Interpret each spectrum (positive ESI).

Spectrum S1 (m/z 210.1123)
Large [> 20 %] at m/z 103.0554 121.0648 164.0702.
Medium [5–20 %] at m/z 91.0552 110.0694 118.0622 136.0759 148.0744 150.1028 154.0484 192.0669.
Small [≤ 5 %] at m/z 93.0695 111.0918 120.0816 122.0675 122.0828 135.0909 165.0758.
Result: Likely formula C11H15NO3 ([M+H]+, ion C11H16NO3+). tR 0.4 min.
Fragment ions: 91.0552: C7H7+; 93.0695: C7H9+; 121.0648: C8H9O+ loss of C3H7NO2; 136.0759: C8H10NO+ loss of C3H6O2; 164.0702: C9H10NO2+ loss of C2H6O

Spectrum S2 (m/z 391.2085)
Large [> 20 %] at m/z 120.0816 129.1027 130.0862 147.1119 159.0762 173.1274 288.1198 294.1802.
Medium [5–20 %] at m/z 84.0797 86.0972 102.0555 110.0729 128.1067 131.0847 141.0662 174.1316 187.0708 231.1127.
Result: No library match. No confident formula. Small ions: 159.0762 C6H11N2O3+, 129.1027 C6H13N2O+, 120.0816 C8H10N+, 102.0555 C4H8NO2+, 86.0972 C5H12N+. Often a marker: 120.0816 (phenylalanine immonium), 86.0972 (leucine or isoleucine immonium); isomers are possible. tR 3.3 min.

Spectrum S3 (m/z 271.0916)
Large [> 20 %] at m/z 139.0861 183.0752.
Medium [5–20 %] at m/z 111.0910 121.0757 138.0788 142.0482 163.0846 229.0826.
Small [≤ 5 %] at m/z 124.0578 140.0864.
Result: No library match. Tentative formulas, best first: C11H15N2O6+ (score 0.41, explains 69%). Neutral losses: C2H2O to 229.0826. Small ions: 121.0757 C7H9N2+, 111.0910 C6H11N2+. tR 1.6 min.

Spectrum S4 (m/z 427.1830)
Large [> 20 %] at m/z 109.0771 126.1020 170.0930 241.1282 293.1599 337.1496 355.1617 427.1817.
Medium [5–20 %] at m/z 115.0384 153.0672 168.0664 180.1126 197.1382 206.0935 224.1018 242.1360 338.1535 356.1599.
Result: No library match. No confident formula. Small ions: 168.0664 C8H10NO3+, 126.1020 C6H12N3+, 115.0384 C5H7O3+, 109.0771 C6H9N2+. tR 0.7 min.

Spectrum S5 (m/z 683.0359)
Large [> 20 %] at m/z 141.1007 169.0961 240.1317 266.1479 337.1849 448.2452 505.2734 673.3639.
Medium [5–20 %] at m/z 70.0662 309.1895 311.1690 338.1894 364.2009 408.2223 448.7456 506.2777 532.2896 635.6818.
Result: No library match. No confident formula. Small ions: 70.0662 C4H8N+. tR 3.2 min.

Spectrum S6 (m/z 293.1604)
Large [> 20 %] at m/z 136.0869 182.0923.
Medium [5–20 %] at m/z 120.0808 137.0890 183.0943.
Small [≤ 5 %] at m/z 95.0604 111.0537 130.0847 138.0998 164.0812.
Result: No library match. Tentative formulas, best first: C14H21N4O3+ (score 0.37, explains 77%). Small ions: 120.0808 C8H10N+. tR 0.6 min.

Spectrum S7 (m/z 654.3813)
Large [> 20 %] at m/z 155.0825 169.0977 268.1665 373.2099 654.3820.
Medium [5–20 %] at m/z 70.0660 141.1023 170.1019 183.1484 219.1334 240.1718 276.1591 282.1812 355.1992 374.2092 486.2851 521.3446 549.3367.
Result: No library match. No confident formula. Small ions: 70.0660 C4H8N+. tR 3.8 min.

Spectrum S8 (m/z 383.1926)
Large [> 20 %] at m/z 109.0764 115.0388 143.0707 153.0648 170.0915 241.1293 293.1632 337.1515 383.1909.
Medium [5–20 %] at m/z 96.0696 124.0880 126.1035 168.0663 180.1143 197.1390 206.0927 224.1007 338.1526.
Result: Likely formula C17H26N4O6 ([M+H]+, ion C17H27N4O6+). Class: Peptidomimetics. tR 1.3 min.
Fragment ions: 109.0764: C6H9N2+; 115.0388: C5H7O3+; 124.0880: C6H10N3+; 126.1035: C6H12N3+; 143.0707: C7H11O3+; 168.0663: C8H10NO3+; 180.1143: C9H14N3O+; 197.1390: C9H17N4O+; 206.0927: C10H12N3O2+; 241.1293: C10H17N4O3+; 293.1632: C16H23NO4+•; 337.1515: C15H21N4O5+ loss of C2H6O; 383.1909: precursor
Possible structures for C17H26N4O6 [M+H]+ (probability): CCOC(=O)CCCC(=O)NCCC(=O)NC(Cc1cncn1C)C(=O)O (in silico) (19%); not listed (81%)

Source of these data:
Source given for the study: food metagenome
Instrument: maXis
Extract: ethanol
Method: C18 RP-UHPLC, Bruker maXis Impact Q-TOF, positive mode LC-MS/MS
Material: food and beverage
Study: Global Foodomics dataset 3500
